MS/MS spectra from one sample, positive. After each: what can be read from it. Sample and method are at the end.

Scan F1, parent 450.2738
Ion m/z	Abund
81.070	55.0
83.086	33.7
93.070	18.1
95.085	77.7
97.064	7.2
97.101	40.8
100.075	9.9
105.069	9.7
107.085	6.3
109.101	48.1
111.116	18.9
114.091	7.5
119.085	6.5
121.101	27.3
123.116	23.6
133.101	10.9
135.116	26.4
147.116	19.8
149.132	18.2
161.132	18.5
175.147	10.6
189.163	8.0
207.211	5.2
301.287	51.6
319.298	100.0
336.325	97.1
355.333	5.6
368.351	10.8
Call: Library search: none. No confident formula. Fragments with one fitting formula: 161.132 C12H17+, 149.132 C11H17+, 147.116 C11H15+, 135.116 C10H15+, 133.101 C10H13+, 123.116 C9H15+, 121.101 C9H13+, 119.085 C9H11+, 114.091 C6H12NO+, 111.116 C8H15+, 109.101 C8H13+, 107.085 C8H11+, 105.069 C8H9+, 100.075 C5H10NO+, 97.101 C7H13+, 97.064 C6H9O+, 95.085 C7H11+, 93.070 C7H9+, 83.086 C6H11+, 81.070 C6H9+. Retention time: 11.9 min.

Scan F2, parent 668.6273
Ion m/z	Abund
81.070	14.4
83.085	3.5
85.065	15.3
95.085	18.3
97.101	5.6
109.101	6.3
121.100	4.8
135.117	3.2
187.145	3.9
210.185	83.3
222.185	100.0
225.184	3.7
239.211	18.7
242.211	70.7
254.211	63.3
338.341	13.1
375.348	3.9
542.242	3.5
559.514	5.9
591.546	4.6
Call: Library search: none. No confident formula. Fragments with one fitting formula: 109.101 C8H13+, 97.101 C7H13+, 95.085 C7H11+, 85.065 C5H9O+, 81.070 C6H9+. Retention time: 11.9 min.

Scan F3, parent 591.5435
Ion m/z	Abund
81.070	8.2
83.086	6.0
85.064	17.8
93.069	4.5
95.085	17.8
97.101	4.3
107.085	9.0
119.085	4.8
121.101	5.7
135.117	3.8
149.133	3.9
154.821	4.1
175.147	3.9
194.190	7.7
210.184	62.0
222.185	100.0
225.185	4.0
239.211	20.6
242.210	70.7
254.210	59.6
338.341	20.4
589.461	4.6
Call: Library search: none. Tentative formulas, best first: C37H71N2O3+, score 0.68. The first would be C37H70N2O3 as [M+H]+. If C37H71N2O3+: peaks explained: 338.341 C22H44NO+, 254.210 C15H28NO2+, 242.210 C14H28NO2+, 239.211 C14H27N2O+, 222.185 C14H24NO+, 210.184 C13H24NO+, 194.190 C13H24N+, 121.101 C9H13+, 119.085 C9H11+, 107.085 C8H11+, 97.101 C7H13+, 95.085 C7H11+, 93.069 C7H9+, 85.064 C5H9O+, 83.086 C6H11+, 81.070 C6H9+. Retention time: 11.9 min.

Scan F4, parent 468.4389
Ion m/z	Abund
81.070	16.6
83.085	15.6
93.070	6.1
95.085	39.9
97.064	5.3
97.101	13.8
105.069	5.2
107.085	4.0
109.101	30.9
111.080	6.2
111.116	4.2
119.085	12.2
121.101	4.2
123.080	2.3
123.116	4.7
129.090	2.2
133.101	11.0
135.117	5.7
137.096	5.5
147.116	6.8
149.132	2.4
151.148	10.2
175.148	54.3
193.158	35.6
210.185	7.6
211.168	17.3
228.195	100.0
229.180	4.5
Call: Ion formula probably C29H58NO3+. The call may need more than this one scan. Retention time: 12.0 min.
Peak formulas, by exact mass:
81.070 C6H9+
83.085 C6H11+
93.070 C7H9+
95.085 C7H11+
97.064 C6H9O+
97.101 C7H13+
105.069 C8H9+
109.101 C8H13+
111.080 C7H11O+
111.116 C8H15+
119.085 C9H11+
121.101 C9H13+
123.116 C9H15+
133.101 C10H13+
135.117 C10H15+
137.096 C9H13O+
147.116 C11H15+
151.148 C11H19+
175.148 C13H19+
193.158 C13H21O+
210.185 C13H24NO+
211.168 C13H23O2+
228.195 C13H26NO2+

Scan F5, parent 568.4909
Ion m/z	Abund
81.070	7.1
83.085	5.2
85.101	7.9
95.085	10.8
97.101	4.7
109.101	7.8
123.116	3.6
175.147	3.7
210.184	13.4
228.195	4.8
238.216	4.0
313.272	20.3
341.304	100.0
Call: Likely formula C34H65NO5 ([M+H]+, ion C34H66NO5+). Class: Glycerolipids. Retention time: 12.1 min.
Peak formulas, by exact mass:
81.070 C6H9+
83.085 C6H11+
85.101 C6H13+
95.085 C7H11+
97.101 C7H13+
109.101 C8H13+
210.184 C13H24NO+
228.195 C13H26NO2+
313.272 C19H37O3+
341.304 C21H41O3+

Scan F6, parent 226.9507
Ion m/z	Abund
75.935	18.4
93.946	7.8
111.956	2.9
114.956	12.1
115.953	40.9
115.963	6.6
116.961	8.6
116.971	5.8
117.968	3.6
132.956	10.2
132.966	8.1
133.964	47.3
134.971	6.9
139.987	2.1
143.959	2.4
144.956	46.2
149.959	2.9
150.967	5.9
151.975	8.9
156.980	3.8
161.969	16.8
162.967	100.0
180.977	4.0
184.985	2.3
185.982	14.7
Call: Likely inorganic or metal-containing ion. Retention time: 13.1 min.

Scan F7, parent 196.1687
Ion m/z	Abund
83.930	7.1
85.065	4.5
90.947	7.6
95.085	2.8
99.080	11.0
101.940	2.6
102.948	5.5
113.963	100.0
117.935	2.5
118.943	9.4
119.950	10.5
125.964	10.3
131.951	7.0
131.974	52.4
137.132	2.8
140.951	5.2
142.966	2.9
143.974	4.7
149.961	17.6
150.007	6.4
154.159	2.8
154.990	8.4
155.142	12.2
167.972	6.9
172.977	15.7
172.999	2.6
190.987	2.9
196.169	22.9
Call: Likely inorganic or metal-containing ion. Retention time: 13.1 min.

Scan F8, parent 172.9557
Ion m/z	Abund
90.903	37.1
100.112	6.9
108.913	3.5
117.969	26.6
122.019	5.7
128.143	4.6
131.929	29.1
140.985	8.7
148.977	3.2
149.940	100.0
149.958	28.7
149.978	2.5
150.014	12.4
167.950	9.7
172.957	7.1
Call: Probably not a sample metabolite as such: iron adduct ion, FeC4H6N2Cl+. Retention time: 13.1 min.

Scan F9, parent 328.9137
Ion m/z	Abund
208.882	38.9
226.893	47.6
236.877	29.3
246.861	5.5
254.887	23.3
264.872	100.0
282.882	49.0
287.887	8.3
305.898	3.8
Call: Likely inorganic or metal-containing ion. Retention time: 13.1 min.

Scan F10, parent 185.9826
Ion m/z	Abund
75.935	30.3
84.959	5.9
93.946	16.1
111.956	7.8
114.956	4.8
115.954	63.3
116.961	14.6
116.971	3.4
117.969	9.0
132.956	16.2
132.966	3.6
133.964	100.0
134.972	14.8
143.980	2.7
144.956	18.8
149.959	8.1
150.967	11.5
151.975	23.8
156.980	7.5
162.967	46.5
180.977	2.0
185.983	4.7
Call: Likely inorganic or metal-containing ion. Retention time: 13.1 min.

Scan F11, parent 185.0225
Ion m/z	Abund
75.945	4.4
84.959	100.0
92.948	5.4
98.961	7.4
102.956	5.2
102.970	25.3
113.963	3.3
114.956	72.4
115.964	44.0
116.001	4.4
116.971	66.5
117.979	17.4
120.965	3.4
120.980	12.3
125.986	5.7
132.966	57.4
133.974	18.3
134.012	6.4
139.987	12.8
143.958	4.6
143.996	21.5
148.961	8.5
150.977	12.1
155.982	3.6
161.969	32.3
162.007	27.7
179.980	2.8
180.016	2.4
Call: Likely inorganic or metal-containing ion. Retention time: 13.2 min.

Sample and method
Source given for the study: environmental samples
Acquired on: Q Exactive
Study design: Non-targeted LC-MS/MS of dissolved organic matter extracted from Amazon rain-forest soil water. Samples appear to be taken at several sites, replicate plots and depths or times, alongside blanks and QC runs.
Run details: material: soil dissolved organic matter; extract: solid phase extraction (PPL), methanol; setting: Amazon rain-forest soil; method: C18 reverse phase, positive mode, Q Exactive
Data set: Soil DOM
